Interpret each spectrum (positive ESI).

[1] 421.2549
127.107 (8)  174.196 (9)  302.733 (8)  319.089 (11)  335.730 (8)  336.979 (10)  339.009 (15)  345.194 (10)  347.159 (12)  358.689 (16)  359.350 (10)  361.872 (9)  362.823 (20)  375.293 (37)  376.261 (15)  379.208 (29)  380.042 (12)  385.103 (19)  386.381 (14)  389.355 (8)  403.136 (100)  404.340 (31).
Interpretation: Neutral losses: C3H6 to 379.208. By mass alone: 174.196 C9H24N3+. Eluted at 13 s.

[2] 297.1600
156.175 (2)  239.106 (100)(C16H15O2+)  297.160 (10)(precursor).
Interpretation: Tentative composition C18H21N2O2+. (p = 0.80). Eluted at 138 s.

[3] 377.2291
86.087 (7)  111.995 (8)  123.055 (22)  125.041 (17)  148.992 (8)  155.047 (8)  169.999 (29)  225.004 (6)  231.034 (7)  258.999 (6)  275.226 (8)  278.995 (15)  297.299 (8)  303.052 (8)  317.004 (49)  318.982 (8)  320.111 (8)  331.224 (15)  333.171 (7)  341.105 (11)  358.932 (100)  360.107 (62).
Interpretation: Neutral losses: CH2O2 to 331.224. By mass alone: 123.055 C6H7N2O+. Eluted at 203 s.

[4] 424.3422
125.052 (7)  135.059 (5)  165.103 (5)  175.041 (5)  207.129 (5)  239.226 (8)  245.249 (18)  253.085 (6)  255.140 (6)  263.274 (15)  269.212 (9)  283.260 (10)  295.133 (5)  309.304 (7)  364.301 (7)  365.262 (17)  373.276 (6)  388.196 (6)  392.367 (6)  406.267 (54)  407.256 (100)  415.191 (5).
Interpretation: Tentative composition C25H46NO4+. Some main peaks are unassigned, so the spectrum may be mixed. Eluted at 406 s.

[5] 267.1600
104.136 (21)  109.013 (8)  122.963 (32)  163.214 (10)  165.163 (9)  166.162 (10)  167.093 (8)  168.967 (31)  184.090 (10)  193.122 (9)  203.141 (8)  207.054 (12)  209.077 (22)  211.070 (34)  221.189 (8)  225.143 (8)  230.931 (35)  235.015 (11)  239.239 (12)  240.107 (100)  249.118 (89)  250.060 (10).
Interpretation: By mass alone: 165.163 C12H21+. Eluted at 447 s.

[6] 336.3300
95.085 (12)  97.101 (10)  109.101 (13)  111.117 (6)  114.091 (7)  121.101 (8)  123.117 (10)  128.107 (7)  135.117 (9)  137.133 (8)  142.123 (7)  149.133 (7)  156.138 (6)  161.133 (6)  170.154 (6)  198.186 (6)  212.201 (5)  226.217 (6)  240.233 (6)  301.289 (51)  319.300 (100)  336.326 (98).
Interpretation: By mass alone: 135.117 C10H15+, 128.107 C7H14NO+, 123.117 C9H15+, 121.101 C9H13+, 114.091 C6H12NO+, 111.117 C8H15+, 109.101 C8H13+, 97.101 C7H13+, 95.085 C7H11+. Eluted at 716 s.

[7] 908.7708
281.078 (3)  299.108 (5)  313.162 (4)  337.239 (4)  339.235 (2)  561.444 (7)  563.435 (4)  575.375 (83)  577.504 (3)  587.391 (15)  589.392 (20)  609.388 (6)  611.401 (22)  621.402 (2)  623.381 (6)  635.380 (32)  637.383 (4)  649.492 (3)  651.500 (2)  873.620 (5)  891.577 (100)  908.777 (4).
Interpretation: Tentative composition C58H102NO6+. Some main peaks are unassigned, so the spectrum may be mixed. Eluted at 1605 s.

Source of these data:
Organism: Homo sapiens
MS platform: LTQ Velos ETD
Preparation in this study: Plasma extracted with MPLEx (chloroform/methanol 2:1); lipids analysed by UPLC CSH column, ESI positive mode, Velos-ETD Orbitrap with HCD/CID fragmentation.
Material: blood plasma
Clinical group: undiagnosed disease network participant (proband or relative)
Method: LC-MS/MS lipidomics, positive mode
Dataset: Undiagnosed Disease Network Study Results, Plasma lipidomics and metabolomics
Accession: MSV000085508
